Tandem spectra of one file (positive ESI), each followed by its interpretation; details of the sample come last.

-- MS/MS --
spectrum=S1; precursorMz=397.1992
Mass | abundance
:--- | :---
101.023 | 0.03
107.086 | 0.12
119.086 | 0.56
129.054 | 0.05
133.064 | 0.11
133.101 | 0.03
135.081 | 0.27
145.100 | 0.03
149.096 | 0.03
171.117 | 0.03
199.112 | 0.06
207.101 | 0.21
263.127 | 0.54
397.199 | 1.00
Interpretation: Best ion formula, uncertain: C24H29O5+. Estimated probability 0.58. RT 69 s.
Candidates for C24H30O6 [M+H-H2O]+, with the chance of each: Dimethyldibenzylidene sorbitol, Cc1ccc(C2OC3COC(c4ccc(C)c(C)c4)OC3C(C(O)CO)O2)cc1C (0.10); Cc1cc(C)cc(C2OC3COC(c4cc(C)cc(C)c4)OC3C(C(O)CO)O2)c1 (0.03); not listed (0.87)
Peak assignments: m/z 101.023 C4H5O3+; m/z 107.086 C8H11+; m/z 119.086 C9H11+; m/z 129.054 C6H9O3+; m/z 133.064 C9H9O+; m/z 133.101 C10H13+; m/z 135.081 C9H11O+; m/z 145.100 C11H13+; m/z 149.096 C10H13O+; m/z 171.117 C13H15+; m/z 199.112 C14H15O+; m/z 207.101 C12H15O3+; m/z 263.127 C15H19O4+; m/z 397.199 precursor

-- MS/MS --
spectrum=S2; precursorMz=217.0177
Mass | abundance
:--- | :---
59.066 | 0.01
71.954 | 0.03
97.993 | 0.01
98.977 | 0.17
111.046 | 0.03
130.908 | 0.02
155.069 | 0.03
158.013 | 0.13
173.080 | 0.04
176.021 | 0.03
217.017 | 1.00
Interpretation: Probably not a sample metabolite as such: iron adduct ion, FeC10H11NO+. Estimated probability 0.55. RT 64 s.

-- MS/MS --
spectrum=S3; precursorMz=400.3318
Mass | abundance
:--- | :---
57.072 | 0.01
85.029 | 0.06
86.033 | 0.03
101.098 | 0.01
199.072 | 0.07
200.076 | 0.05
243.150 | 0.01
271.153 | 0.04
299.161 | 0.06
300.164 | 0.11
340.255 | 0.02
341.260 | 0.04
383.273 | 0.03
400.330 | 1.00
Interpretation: Neutral losses: C3H9N to 341.260. By mass alone: 85.029 C4H5O2+. Formula: undetermined. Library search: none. RT 75 s.

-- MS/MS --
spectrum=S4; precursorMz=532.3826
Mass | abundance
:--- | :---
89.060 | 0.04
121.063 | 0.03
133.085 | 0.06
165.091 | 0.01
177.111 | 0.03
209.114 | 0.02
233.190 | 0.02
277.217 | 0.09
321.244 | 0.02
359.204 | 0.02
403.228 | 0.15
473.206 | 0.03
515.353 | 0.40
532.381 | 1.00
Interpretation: The ion is C28H54NO8+. A better scan would help confirm this. RT 72 s.

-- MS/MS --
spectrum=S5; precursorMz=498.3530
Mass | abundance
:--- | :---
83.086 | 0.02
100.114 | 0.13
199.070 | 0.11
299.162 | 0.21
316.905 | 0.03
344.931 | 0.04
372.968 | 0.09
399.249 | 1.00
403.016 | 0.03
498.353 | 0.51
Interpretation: Candidate ion formulas, none certain: C24H53NO7P+, score 0.27. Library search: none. RT 75 s.

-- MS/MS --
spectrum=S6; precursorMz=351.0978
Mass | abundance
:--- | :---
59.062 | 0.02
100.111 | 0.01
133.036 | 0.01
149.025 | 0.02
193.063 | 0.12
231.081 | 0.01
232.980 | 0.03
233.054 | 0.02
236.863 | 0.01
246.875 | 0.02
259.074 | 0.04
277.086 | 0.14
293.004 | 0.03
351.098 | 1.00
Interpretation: The ion is C19H20KO4+. Another ion of the same compound would help confirm this. RT 65 s.

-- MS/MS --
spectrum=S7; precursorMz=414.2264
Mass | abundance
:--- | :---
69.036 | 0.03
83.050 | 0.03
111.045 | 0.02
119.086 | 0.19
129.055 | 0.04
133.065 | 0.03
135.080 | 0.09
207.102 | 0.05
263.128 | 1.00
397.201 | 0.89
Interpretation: Ion C24H32NO5+, likely [M+NH4]+ of C24H28O5; structure open. Estimated probability 0.85. RT 69 s.
Peak assignments: m/z 119.086 C9H11+; m/z 129.055 C6H9O3+; m/z 135.080 C9H11O+; m/z 207.102 C12H15O3+; m/z 263.128 C15H19O4+; m/z 397.201 C24H29O5+ loss of NH3

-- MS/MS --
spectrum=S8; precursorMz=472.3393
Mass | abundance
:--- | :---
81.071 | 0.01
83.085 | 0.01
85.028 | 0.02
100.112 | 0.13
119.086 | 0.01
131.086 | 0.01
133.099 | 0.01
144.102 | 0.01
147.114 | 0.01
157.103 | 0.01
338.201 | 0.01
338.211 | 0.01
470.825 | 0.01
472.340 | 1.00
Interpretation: Best ion formula, uncertain: C29H46NO4+. Estimated probability 0.70. RT 77 s.
Peak assignments: m/z 81.071 C6H9+; m/z 83.085 C6H11+; m/z 85.028 C4H5O2+; m/z 100.112 C6H14N+; m/z 119.086 C9H11+; m/z 131.086 C10H11+; m/z 144.102 C7H14NO2+; m/z 472.340 precursor

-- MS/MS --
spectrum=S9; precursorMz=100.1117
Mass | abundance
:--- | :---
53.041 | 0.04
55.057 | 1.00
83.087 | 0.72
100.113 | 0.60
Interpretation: The ion is C6H14N+. RT 84 s.

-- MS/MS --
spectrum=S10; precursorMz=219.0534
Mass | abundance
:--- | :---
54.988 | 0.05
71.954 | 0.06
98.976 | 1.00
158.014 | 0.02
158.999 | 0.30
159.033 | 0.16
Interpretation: Likely metal adduct ion. Estimated probability 0.60. RT 86 s.

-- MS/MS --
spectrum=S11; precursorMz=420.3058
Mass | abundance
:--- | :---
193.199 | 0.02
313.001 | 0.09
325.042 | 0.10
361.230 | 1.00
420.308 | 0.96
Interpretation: Best ion formula, uncertain: C23H43NNaO4+. A better scan would help confirm this. RT 75 s.

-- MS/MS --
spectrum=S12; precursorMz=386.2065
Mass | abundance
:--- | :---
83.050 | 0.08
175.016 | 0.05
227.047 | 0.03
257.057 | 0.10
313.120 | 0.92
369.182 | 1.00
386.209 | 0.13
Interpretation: Best ion formula, uncertain: C19H33NO5P+. Estimated probability 0.57. RT 52 s.
Peak assignments: m/z 83.050 C5H7O+; m/z 175.016 C6H8O4P+; m/z 257.057 C11H14O5P+; m/z 313.120 C15H22O5P+ loss of C4H11N; m/z 369.182 C19H30O5P+ loss of NH3; m/z 386.209 precursor

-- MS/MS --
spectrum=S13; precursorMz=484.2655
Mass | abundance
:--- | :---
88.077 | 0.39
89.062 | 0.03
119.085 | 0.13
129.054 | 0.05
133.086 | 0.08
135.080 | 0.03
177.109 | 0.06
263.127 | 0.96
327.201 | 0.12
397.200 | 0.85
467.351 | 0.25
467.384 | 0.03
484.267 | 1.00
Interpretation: By mass alone: 119.085 C9H11+, 88.077 C4H10NO+. Candidate ion formulas, none certain: C21H43NO9P+, score 0.45. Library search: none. RT 68 s.

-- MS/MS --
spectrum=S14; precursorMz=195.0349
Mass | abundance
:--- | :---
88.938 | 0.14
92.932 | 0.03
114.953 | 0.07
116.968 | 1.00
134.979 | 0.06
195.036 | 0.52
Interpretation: Likely inorganic or metal-containing ion. Estimated probability 0.80. RT 69 s.

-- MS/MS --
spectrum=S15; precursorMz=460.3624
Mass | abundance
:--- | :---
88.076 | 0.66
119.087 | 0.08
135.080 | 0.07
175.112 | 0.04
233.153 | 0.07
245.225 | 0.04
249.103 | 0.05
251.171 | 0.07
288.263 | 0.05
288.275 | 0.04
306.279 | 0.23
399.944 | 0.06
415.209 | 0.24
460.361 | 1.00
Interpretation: Best ion formula, uncertain: C25H50NO6+. This spectrum alone may not be enough to confirm it. Estimated probability 0.78. RT 82 s.
Peak assignments: m/z 135.080 C9H11O+; m/z 175.112 C12H15O+; m/z 233.153 C15H21O2+; m/z 245.225 C18H29+; m/z 460.361 precursor

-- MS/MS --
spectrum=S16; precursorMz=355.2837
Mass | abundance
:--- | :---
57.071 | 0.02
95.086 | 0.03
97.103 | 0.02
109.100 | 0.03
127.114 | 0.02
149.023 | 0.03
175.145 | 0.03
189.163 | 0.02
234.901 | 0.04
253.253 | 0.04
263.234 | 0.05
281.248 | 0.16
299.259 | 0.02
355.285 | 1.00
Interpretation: Best ion formula, uncertain: C21H39O4+. Estimated probability 0.80. RT 74 s.
Peak assignments: m/z 95.086 C7H11+; m/z 189.163 C14H21+; m/z 253.253 C17H33O+; m/z 281.248 C18H33O2+ loss of C3H6O2; m/z 299.259 C18H35O3+ loss of C3H4O; m/z 355.285 precursor

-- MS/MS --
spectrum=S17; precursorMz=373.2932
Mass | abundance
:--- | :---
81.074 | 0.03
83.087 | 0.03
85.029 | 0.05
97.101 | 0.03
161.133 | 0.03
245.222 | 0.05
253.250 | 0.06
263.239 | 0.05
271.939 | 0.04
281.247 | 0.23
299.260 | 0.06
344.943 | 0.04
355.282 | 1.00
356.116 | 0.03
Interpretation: A weak lead: MG 18:1;O, C21H40O5, [M+H]+. Estimated probability 0.66. RT 79 s.
Peak assignments: m/z 85.029 C4H5O2+; m/z 263.239 C18H31O+; m/z 281.247 C18H33O2+ loss of C3H8O3; m/z 299.260 C18H35O3+ loss of C3H6O2; m/z 355.282 C21H39O4+ loss of H2O

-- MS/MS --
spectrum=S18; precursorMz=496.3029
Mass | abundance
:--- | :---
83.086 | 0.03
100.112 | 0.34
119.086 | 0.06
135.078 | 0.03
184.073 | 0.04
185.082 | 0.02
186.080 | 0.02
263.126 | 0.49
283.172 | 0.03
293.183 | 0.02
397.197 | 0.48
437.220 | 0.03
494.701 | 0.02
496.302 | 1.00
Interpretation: By mass alone: 119.086 C9H11+, 100.112 C6H14N+, 83.086 C6H11+. Formula: undetermined. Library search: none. RT 70 s.

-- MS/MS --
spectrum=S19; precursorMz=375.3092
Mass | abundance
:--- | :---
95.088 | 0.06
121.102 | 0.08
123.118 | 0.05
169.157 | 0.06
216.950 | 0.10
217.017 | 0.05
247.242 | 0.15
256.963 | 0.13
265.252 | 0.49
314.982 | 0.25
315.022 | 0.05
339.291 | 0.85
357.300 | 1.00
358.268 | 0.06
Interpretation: A weak lead: MG 18:0;O, C21H42O5, [M+H]+. Estimated probability 0.66. RT 79 s.
Peak assignments: m/z 121.102 C9H13+; m/z 247.242 C18H31+; m/z 265.252 C18H33O+; m/z 339.291 C21H39O3+ loss of 2 H2O; m/z 357.300 C21H41O4+ loss of H2O

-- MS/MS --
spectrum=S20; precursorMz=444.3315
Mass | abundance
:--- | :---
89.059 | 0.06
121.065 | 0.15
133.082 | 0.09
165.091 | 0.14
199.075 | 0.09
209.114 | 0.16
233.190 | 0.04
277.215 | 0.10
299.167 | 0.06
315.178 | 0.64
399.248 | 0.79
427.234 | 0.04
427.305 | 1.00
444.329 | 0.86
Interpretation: Likely CC(C)(C)CC(C)(C)c1ccc(OCCOCCOCCOCCOCCO)cc1 (C24H42O6, [M+NH4]+). Estimated probability 0.76. RT 75 s.
Candidates for C24H42O6 [M+NH4]+, with the chance of each: CC(C)(C)CC(C)(C)c1ccc(OCCOCCOCCOCCOCCO)cc1 (0.76); not listed (0.24)
Peak assignments: m/z 121.065 C8H9O+; m/z 165.091 C10H13O2+; m/z 199.075 C13H11O2+; m/z 233.190 C16H25O+ from *CCOc1ccc(C(C)(C)CC(C)(C)C)cc1; m/z 315.178 C16H27O6+ from *c1ccc(OCCOCCOCCOCCOCCO)cc1; m/z 427.305 C24H43O6+ loss of NH3; m/z 444.329 precursor

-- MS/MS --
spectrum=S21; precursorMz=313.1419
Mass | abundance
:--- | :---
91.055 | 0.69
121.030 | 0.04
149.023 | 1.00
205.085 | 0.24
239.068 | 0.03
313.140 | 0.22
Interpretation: [M+H]+ of C19H20O4; probably Benzyl butyl phthalate, CCCCOC(=O)c1ccccc1C(=O)OCc1ccccc1 or a near isomer. Likely class: Benzene and substituted derivatives. Estimated probability 0.81. RT 66 s.
Candidates for C19H20O4 [M+H]+, with the chance of each: Benzyl butyl phthalate, CCCCOC(=O)c1ccccc1C(=O)OCc1ccccc1 (0.45); not listed (0.55)
Peak assignments: m/z 91.055 C7H7+; m/z 121.030 C7H5O2+; m/z 149.023 C8H5O3+; m/z 205.085 C12H13O3+; m/z 313.140 precursor

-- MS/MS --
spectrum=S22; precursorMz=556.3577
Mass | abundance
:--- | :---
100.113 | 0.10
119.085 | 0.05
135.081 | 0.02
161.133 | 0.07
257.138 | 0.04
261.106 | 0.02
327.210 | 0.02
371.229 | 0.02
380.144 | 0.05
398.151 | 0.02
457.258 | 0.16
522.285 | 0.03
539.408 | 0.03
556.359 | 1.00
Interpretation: By mass alone: 161.133 C12H17+, 135.081 C9H11O+, 100.113 C6H14N+. Formula: undetermined. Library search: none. RT 63 s.

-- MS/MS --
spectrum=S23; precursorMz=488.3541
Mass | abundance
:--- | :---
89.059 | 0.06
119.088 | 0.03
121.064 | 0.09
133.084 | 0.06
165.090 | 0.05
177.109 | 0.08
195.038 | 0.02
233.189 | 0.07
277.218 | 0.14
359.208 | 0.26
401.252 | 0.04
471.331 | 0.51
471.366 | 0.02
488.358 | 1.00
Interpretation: Likely CC(C)(C)CC(C)(C)c1ccc(OCCOCCOCCOCCOCCOCCO)cc1 (C26H46O7, [M+NH4]+). Likely class: Benzene and substituted derivatives. Estimated probability 0.77. RT 71 s.
Candidates for C26H46O7 [M+NH4]+, with the chance of each: CC(C)(C)CC(C)(C)c1ccc(OCCOCCOCCOCCOCCOCCO)cc1 (0.77); not listed (0.23)
Peak assignments: m/z 121.064 C8H9O+; m/z 165.090 C10H13O2+; m/z 233.189 C16H25O+ from *CCOc1ccc(C(C)(C)CC(C)(C)C)cc1; m/z 359.208 C18H31O7+ from *c1ccc(OCCOCCOCCOCCOCCOCCO)cc1; m/z 401.252 C21H37O7+ from *C(C)(C)c1ccc(OCCOCCOCCOCCOCCOCCO)cc1; m/z 471.331 C26H47O7+ loss of NH3; m/z 488.358 precursor

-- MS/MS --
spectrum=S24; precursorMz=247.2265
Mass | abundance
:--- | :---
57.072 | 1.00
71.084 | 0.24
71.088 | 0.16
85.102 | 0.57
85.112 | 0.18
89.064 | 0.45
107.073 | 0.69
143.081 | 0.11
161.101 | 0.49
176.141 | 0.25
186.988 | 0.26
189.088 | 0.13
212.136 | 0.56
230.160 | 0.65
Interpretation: By mass alone: 85.102 C6H13+. Formula: undetermined. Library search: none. RT 69 s.

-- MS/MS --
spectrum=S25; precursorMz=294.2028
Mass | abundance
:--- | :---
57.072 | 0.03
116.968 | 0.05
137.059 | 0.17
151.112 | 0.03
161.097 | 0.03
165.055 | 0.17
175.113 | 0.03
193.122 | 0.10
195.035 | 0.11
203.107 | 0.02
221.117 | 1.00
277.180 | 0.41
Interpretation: Ion C17H28NO3+, likely [M+NH4]+ of C17H24O3; structure open. Estimated probability 0.89. RT 52 s.
Peak assignments: m/z 137.059 C8H9O2+; m/z 165.055 C9H9O3+; m/z 193.122 C12H17O2+; m/z 221.117 C13H17O3+ loss of C4H11N; m/z 277.180 C17H25O3+ loss of NH3

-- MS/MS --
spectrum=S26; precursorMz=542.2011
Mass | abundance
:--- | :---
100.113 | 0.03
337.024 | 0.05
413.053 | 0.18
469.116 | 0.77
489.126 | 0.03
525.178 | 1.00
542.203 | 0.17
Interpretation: Neutral losses: NH3 to 525.178. Candidate ion formulas, none certain: C28H32NO10+, score 0.41; C26H32ClF3N3O4+, score 0.17; C32H29N3NaO4+, score 0.13. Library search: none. RT 58 s.

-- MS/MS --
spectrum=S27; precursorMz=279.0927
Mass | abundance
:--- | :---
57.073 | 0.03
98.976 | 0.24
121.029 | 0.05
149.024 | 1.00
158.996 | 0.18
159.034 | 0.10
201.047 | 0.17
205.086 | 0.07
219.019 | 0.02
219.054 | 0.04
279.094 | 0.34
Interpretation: The ion is C18H16OP+. Some main peaks are unassigned, so the spectrum may be mixed. RT 66 s.

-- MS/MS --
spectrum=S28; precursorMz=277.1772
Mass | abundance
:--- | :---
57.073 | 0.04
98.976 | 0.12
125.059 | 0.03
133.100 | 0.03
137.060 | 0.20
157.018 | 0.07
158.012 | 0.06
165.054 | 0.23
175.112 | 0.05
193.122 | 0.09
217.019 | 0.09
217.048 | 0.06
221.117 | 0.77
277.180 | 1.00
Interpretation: Best ion formula, uncertain: C17H25O3+. Estimated probability 0.80. RT 51 s.
Peak assignments: m/z 137.060 C8H9O2+; m/z 165.054 C9H9O3+; m/z 175.112 C12H15O+; m/z 193.122 C12H17O2+ loss of C5H8O; m/z 221.117 C13H17O3+ loss of C4H8; m/z 277.180 precursor

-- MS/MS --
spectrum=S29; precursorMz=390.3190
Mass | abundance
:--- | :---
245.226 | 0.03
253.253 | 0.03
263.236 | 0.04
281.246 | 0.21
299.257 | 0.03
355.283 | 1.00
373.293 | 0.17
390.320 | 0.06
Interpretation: Ion C21H44NO5+, likely [M+NH4]+ of C21H40O5; structure open. Estimated probability 0.99. RT 76 s.
Peak assignments: m/z 281.246 C18H33O2+; m/z 355.283 C21H39O4+ loss of H2O + NH3; m/z 373.293 C21H41O5+ loss of NH3; m/z 390.320 precursor

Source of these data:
Sample origin: Mus musculus
Genotype: db/+ heterozygote
Material: sciatic nerve
Treatment: control diet
Time: 36 weeks of age
Method: QTOF positive mode
Strain: BL6 (C57BL/6J)
Data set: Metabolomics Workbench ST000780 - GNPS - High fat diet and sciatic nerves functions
